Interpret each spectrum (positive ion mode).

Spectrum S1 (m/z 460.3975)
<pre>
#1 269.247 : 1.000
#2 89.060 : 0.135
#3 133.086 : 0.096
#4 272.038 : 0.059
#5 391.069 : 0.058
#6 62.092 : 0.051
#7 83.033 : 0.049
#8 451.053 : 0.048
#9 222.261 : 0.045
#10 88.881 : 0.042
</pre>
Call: Best ion formula, uncertain: C26H54NO5+. (p = 0.87). Eluted at 1340 s.
Annotated peaks: 269.247 C17H33O2+

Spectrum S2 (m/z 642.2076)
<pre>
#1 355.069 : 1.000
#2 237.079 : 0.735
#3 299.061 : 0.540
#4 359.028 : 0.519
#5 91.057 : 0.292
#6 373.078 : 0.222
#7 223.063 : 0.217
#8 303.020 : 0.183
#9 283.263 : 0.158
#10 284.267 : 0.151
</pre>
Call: Reads as siloxane background ion. (p = 0.95). Eluted at 1343 s.

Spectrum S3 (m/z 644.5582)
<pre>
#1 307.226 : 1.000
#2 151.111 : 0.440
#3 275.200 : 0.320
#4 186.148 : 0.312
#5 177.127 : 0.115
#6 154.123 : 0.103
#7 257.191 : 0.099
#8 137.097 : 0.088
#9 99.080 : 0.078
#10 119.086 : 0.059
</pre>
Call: Best ion formula, uncertain: C41H74NO4+. (p = 0.66). Eluted at 1338 s.
Annotated peaks: 307.226 C19H31O3+; 275.200 C18H27O2+; 186.148 C10H20NO2+; 177.127 C12H17O+; 154.123 C9H16NO+; 151.111 C10H15O+; 119.086 C9H11+; 99.080 C6H11O+

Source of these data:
Source given for the study: environmental samples
Instrument: LTQ Orbitrap Elite
Study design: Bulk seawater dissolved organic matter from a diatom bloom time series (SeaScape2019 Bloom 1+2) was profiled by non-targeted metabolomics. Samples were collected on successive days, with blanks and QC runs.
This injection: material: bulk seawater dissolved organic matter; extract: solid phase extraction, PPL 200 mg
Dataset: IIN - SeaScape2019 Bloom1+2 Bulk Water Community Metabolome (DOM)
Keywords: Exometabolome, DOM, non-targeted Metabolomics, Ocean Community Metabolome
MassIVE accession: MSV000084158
